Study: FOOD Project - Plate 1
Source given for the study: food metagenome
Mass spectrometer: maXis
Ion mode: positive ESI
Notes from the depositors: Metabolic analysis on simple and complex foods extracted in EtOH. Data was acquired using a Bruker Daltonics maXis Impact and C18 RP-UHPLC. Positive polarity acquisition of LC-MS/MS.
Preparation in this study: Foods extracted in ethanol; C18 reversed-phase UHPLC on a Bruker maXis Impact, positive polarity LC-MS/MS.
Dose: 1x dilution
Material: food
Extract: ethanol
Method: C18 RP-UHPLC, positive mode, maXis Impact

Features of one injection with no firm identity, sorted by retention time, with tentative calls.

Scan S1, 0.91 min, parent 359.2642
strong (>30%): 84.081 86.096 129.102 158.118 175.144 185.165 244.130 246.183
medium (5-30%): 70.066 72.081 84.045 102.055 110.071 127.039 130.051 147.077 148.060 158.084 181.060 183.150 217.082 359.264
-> Fragments with one fitting formula: 158.118 C8H16NO2+, 147.077 C5H11N2O3+, 130.051 C5H8NO3+, 127.039 C6H7O3+, 110.071 C5H8N3+, 102.055 C4H8NO2+, 86.096 C5H12N+, 84.081 C5H10N+, 84.045 C4H6NO+, 72.081 C4H10N+. Commonly read as 86.096 (leucine or isoleucine immonium), 84.081 (lysine or pipecolate immonium), 84.045 (glutamate or glutamine fragment), though other structures fit.

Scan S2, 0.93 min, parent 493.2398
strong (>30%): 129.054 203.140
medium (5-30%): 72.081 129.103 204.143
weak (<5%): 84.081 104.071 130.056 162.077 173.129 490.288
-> Fragments with one fitting formula: 72.081 C4H10N+.

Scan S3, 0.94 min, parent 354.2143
strong (>30%): 110.072 [C5H8N3+] 164.118 [C9H14N3+] 209.140 [C10H17N4O+]
medium (5-30%): 111.075 120.082 136.076 [C8H10NO+] 138.066 [C6H8N3O+] 165.123 166.060 237.135 [C11H17N4O2+]
weak (<5%): 70.066 72.082 84.081 86.097 118.087 129.054 129.101 147.077 192.113 [C10H14N3O+] 203.142 210.145 244.132
-> Tentatively CC(C)C(NC(=O)C(NC(=O)C(N)Cc1cnc[nH]1)C(C)C)C(=O)O or a related isomer (C16H27N5O4, [M+H]+). Estimated probability 0.64.
Structure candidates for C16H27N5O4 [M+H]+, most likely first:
  CC(C)C(NC(=O)C(NC(=O)C(N)Cc1cnc[nH]1)C(C)C)C(=O)O, p=64%
  not listed, p=36%

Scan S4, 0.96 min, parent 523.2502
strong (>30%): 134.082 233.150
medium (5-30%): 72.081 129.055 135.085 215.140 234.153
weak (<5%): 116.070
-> Fragments with one fitting formula: 134.082 C5H12NO3+, 129.055 C6H9O3+, 72.081 C4H10N+.

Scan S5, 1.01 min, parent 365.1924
strong (>30%): 150.091 [C9H12NO+] 198.113 [C10H16NO3+] 216.124 [C10H18NO4+] 281.151 [C14H21N2O4+]
medium (5-30%): 110.071 144.081 [C10H10N+] 146.060 [C9H8NO+] 146.117 [C7H16NO2+] 154.087 [C8H12NO2+] 157.050 [C7H9O4+] 158.118 [C8H16NO2+] 175.145 [C8H19N2O2+] 180.102 [C10H14NO2+] 182.082 [C9H12NO3+] 188.071 [C11H10NO2+] 203.140 [C9H19N2O3+] 217.127 229.099 230.103 [C10H16NO5+] 282.154 311.162 [C15H23N2O5+] 329.172 [C15H25N2O6+]
-> Ion formula probably C15H29N2O8+. A better scan would help confirm this. Estimated probability 0.65.

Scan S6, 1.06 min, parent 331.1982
strong (>30%): 72.081 [C4H10N+] 86.097 [C5H12N+] 116.070 [C5H10NO2+] 143.118 [C7H15N2O+] 144.066 [C6H10NO3+] 159.092 [C10H11N2+] 161.093 [C6H13N2O3+]
medium (5-30%): 70.066 [C4H8N+] 87.056 [C3H7N2O+] 102.055 [C4H8NO2+] 110.071 [C5H8N3+] 127.088 129.102 132.080 154.097 [C7H12N3O+] 155.081 [C7H11N2O2+] 169.097 [C8H13N2O2+] 171.113 [C8H15N2O2+] 186.121 199.182 225.124 [C11H17N2O3+] 295.130
-> Ion formula probably C14H27N4O5+. Estimated probability 0.75.

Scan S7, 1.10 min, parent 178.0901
strong (>30%): 61.012 104.053 [C4H10NS+]
medium (5-30%): 74.024 [C2H4NO2+] 84.045 [C4H6NO+] 87.026 [C4H7S+] 102.055 [C4H8NO2+] 130.087 [C6H12NO2+] 161.063 [C7H13O2S+]
weak (<5%): 62.016 63.008 74.061 85.030 106.048 133.032
-> The ion is C7H16NO2S+. Estimated probability 1.00.

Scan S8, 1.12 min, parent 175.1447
strong (>30%): 61.012 84.081 [C5H10N+] 104.053
medium (5-30%): 68.997 [C3HO2+] 74.062 84.044 [C4H6NO+] 87.010 87.026 102.055 [C4H8NO2+] 130.089 161.064
-> Ion C8H19N2O2+, likely [M+H]+ of C8H18N2O2; structure open. Estimated probability 0.78.
Structure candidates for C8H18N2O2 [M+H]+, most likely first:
  N6,N6-Dimethyllysine, CN(C)CCCCC(N)C(=O)O, p=28%
  2-amino-6-(ethylamino)hexanoic acid, CCNCCCCC(N)C(=O)O, p=3%
  not listed, p=69%

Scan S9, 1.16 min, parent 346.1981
strong (>30%): 136.076 [C8H10NO+] 156.103 [C8H14NO2+] 183.113 [C9H15N2O2+] 201.124 [C9H17N2O3+]
medium (5-30%): 72.081 [C4H10N+] 84.045 [C4H6NO+] 84.080 [C5H10N+] 86.096 [C5H12N+] 102.055 [C4H8NO2+] 107.050 [C7H7O+] 116.070 [C5H10NO2+] 118.086 [C5H12NO2+] 119.050 [C8H7O+] 129.103 138.091 [C8H12NO+] 155.117 159.092 [C10H11N2+] 169.050 [C8H9O4+] 184.115 186.124 [C8H16N3O2+] 202.128 217.154
-> Ion C15H28N3O6+, likely [M+H]+ of C15H27N3O6; structure open. Estimated probability 0.80.
Structure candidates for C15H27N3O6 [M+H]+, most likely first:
  Glu-Val-Val, CC(C)C(NC(=O)C(NC(=O)C(N)CCC(=O)O)C(C)C)C(=O)O, p=47%
  not listed, p=53%

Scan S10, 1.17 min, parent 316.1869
strong (>30%): 70.065 [C4H8N+] 127.088 [C6H11N2O+] 139.033 141.103 [C7H13N2O+] 148.097 [C6H14NO3+] 159.077 [C6H11N2O3+] 185.038 186.124 [C8H16N3O2+] 196.007 196.054 245.150 [C11H21N2O4+] 270.091
medium (5-30%): 72.082 [C4H10N+] 84.081 [C5H10N+] 86.095 110.070 116.071 [C5H10NO2+] 129.102 130.086 [C6H12NO2+] 158.082 [C7H12NO3+] 169.098 [C8H13N2O2+] 213.125 [C10H17N2O3+]
-> The ion is C14H26N3O5+. Estimated probability 0.97.

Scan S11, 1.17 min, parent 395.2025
strong (>30%): 150.092 [C9H12NO+] 198.112 [C10H16NO3+] 216.124 [C10H18NO4+] 311.160 [C15H23N2O5+]
medium (5-30%): 120.081 134.083 136.076 [C8H10NO+] 154.086 [C8H12NO2+] 156.103 164.109 180.102 [C10H14NO2+] 182.118 [C10H16NO2+] 212.092 [C10H14NO4+] 217.127 249.124 [C13H17N2O3+] 260.113 [C11H18NO6+] 309.181 310.184 312.168 341.170 [C16H25N2O6+] 357.203 359.182 [C16H27N2O7+]
-> Ion formula probably C16H31N2O9+. Estimated probability 0.70.

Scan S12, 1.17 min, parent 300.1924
strong (>30%): 70.066 [C4H8N+] 84.082 [C5H10N+] 86.096 [C5H12N+] 110.072 [C5H8N3+] 116.071 [C5H10NO2+] 120.081 129.103 143.118 [C7H15N2O+] 144.102 [C7H14NO2+] 186.124 [C8H16N3O2+] 187.109 [C8H15N2O3+]
medium (5-30%): 72.082 [C4H10N+] 84.046 98.060 [C5H8NO+] 112.086 115.086 [C5H11N2O+] 134.081 [C5H12NO3+] 136.078 158.089 169.097 [C8H13N2O2+] 185.103 203.151
-> Ion formula probably C14H26N3O4+. Likely class: Carboxylic acids and derivatives. Estimated probability 0.57.
Structure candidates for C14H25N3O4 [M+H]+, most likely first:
  Leu-Ala-Pro, CC(C)CC(N)C(=O)NC(C)C(=O)N1CCCC1C(=O)O, p=14%
  Ile-Ala-Pro, CCC(C)C(N)C(=O)NC(C)C(=O)N1CCCC1C(=O)O, p=7%
  not listed, p=79%

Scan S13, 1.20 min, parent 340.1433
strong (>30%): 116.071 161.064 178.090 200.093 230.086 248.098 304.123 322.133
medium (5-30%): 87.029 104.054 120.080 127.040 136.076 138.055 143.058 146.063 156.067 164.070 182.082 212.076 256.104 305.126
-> Mass differences fit H2O to 322.133, 2 H2O to 304.123, C6H10O5 to 178.090. Fragments with one fitting formula: 136.076 C8H10NO+, 127.040 C6H7O3+, 116.071 C5H10NO2+.

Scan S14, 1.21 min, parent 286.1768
strong (>30%): 70.066 [C4H8N+] 141.103 [C7H13N2O+] 215.140 [C10H19N2O3+]
medium (5-30%): 110.071 [C5H8N3+] 118.086 [C5H12NO2+] 169.098 [C8H13N2O2+] 216.143
weak (<5%): 71.069 72.081 84.045 84.082 86.096 98.060 [C5H8NO+] 120.081 123.092 129.102 136.076 142.105 158.082 159.112
-> Tentatively Ala-Pro-Val, CC(N)C(=O)N1CCCC1C(=O)NC(C(=O)O)C(C)C or a related isomer (C13H23N3O4, [M+H]+). Estimated probability 0.64.
Structure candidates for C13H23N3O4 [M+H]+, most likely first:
  Ala-Pro-Val, CC(N)C(=O)N1CCCC1C(=O)NC(C(=O)O)C(C)C, p=64%
  not listed, p=36%

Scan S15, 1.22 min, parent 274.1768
strong (>30%): 72.081 [C4H10N+] 143.118 [C7H15N2O+] 158.081 [C7H12NO3+] 159.092 [C10H11N2+]
medium (5-30%): 70.066 84.045 [C4H6NO+] 84.081 [C5H10N+] 110.071 [C5H8N3+] 120.081 129.103 130.065 [C9H8N+] 130.087 [C6H12NO2+] 132.081 [C9H10N+] 142.066 [C10H8N+] 144.081 [C10H10N+] 144.121 170.061 175.108 [C7H15N2O3+] 186.122 203.143
weak (<5%): 136.078 171.110
-> Ion C12H24N3O4+, likely [M+H]+ of C12H23N3O4; structure open. A better scan would help confirm this. Estimated probability 0.91.
Structure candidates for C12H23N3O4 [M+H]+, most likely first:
  CCNC(=O)CCC(NC(=O)C(N)C(C)C)C(=O)O, p=14%
  CCOC(=O)C(CCC(N)=O)NC(=O)C(N)C(C)C (in silico), p=4%
  not listed, p=82%

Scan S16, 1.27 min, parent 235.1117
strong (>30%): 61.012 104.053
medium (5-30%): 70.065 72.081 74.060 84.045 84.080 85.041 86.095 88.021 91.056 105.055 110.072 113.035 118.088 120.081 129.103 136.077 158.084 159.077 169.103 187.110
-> Fragments with one fitting formula: 159.077 C6H11N2O3+, 84.045 C4H6NO+, 74.060 C3H8NO+, 72.081 C4H10N+, 70.065 C4H8N+. Commonly read as 84.045 (glutamate or glutamine fragment), though other structures fit.

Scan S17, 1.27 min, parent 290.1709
strong (>30%): 72.081 [C4H10N+] 129.102 134.081 [C5H12NO3+]
medium (5-30%): 110.071 [C5H8N3+] 116.071 [C5H10NO2+] 120.080 130.105 144.066 [C6H10NO3+]
weak (<5%): 60.046 70.066 84.082 [C5H10N+] 86.097 135.085 136.077 [C8H10NO+] 157.098 [C7H13N2O2+] 198.113
-> Ion C12H24N3O5+, likely [M+H]+ of C12H23N3O5; structure open. Estimated probability 0.88.

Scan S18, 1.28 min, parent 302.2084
strong (>30%): 86.097 [C5H12N+] 136.062 192.067
medium (5-30%): 70.066 [C4H8N+] 72.081 [C4H10N+] 84.045 [C4H6NO+] 97.028 [C5H5O2+] 110.071 137.063 142.087 [C7H12NO2+] 154.051 [C7H8NO3+] 158.082 [C7H12NO3+] 164.071 [C9H10NO2+] 182.082 185.056 185.166 [C10H21N2O+] 186.125 189.124 [C8H17N2O3+] 199.180 266.102 283.180 300.203
-> Ion formula probably C14H28N3O4+. Estimated probability 0.88.
Structure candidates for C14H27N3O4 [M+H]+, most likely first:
  Leu-Val-Ala, CC(C)CC(N)C(=O)NC(C(=O)NC(C)C(=O)O)C(C)C, p=14%
  Ile-Gly-Ile, CCC(C)C(N)C(=O)NCC(=O)NC(C(=O)O)C(C)CC, p=9%
  Leu-Ala-Val, CC(C)CC(N)C(=O)NC(C)C(=O)NC(C(=O)O)C(C)C, p=7%
  Leu-Ile-Gly, CCC(C)C(NC(=O)C(N)CC(C)C)C(=O)NCC(=O)O, p=6%
  Ile-Val-Ala, CCC(C)C(N)C(=O)NC(C(=O)NC(C)C(=O)O)C(C)C, p=6%
  not listed, p=58%

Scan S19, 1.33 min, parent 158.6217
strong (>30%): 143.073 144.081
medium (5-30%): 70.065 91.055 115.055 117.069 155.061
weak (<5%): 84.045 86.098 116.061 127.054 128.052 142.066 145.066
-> Unassigned.

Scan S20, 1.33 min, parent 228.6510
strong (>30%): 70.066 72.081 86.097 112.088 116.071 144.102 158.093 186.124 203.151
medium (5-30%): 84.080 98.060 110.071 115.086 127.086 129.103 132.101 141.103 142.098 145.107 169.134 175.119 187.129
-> No annotation.

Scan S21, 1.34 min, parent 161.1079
strong (>30%): 143.073 [C10H9N+•] 144.081 [C10H10N+]
medium (5-30%): 91.055 [C7H7+] 115.054 [C9H7+] 117.068 145.084 155.061
weak (<5%): 116.059 118.069 127.055 128.051 142.065
-> [M+H]+ of C10H12N2; best candidate, uncertain: Tryptamine, NCCc1c[nH]c2ccccc12. Likely class: Indoles and derivatives. Estimated probability 0.62.
Structure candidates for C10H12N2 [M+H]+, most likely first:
  Tryptamine, NCCc1c[nH]c2ccccc12, p=62%
  not listed, p=38%

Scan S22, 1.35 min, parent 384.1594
strong (>30%): 136.076 [C8H10NO+] 222.095 [C12H16NOS+] 267.117 [C13H19N2O2S+]
medium (5-30%): 104.053 [C4H10NS+] 121.064 [C6H7N3+•] 137.079 146.060 [C9H8NO+] 148.077 174.092 [C11H12NO+] 223.101 253.119 [C12H17N2O4+] 268.119
weak (<5%): 70.066 110.071 [C5H8N3+] 119.049 120.080 158.081 173.093 219.114 220.061 236.091 269.116
-> Ion C17H26N3O5S+, likely [M+H]+ of C17H25N3O5S; structure open. Estimated probability 0.99.
Structure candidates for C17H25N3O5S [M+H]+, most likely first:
  Met-Tyr-Ala, CSCCC(N)C(=O)NC(Cc1ccc(O)cc1)C(=O)NC(C)C(=O)O, p=10%
  not listed, p=90%
